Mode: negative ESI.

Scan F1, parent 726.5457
(281.2486) 999 <C18H33O2-> / (726.5452) 238 <C41H77NO7P- precursor> / (78.9579) 106 / (462.2982) 53 <C23H45NO6P-> / (307.2643) 52 <C20H35O2-> / (140.0105) 35 / (444.2882) 24.
-> Ion C41H77NO7P-, likely [M-H]- of C41H78NO7P; structure open. RT 6.4 min. Energy setting: 40.

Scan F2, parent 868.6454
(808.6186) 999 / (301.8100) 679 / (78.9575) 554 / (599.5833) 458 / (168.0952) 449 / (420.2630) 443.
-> Ion formula probably C49H91NO9P-. RT 6.8 min. Energy setting: 40.

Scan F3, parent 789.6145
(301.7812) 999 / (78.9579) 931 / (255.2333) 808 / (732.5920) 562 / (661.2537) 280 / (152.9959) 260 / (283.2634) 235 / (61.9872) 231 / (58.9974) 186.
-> Ion formula probably C43H86N2O8P-. RT 6.9 min. Energy setting: 40.

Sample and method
Species: Homo sapiens
Mass spectrometer: Thermo Q Exactive HF hybrid Orbitrap
Study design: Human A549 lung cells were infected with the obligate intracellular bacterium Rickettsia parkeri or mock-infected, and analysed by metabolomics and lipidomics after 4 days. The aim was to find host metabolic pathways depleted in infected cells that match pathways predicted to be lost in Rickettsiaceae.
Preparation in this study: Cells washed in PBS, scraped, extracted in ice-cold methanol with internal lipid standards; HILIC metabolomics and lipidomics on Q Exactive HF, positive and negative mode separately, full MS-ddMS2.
Sample metadata: strain: A549; time: 4 days; treatment: mock infection (DMEM only); material: A549 cells
Study: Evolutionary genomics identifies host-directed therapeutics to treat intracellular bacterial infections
